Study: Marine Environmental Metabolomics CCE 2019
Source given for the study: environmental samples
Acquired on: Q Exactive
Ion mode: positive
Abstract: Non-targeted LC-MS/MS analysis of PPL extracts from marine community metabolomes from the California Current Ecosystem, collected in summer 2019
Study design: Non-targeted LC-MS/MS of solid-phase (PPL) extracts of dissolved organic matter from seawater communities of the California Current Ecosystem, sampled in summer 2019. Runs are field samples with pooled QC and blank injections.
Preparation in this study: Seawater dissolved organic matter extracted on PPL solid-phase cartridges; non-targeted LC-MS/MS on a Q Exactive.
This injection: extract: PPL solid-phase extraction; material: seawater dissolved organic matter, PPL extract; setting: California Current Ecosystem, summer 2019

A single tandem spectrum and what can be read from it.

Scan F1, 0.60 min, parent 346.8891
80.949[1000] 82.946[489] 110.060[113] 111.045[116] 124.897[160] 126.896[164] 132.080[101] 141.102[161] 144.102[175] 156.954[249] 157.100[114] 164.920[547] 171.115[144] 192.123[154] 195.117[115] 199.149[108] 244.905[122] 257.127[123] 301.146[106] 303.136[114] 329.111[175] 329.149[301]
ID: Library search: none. No confident formula. Fragments with one fitting formula: 144.102 C7H14NO2+, 111.045 C6H7O2+, 110.060 C6H8NO+.
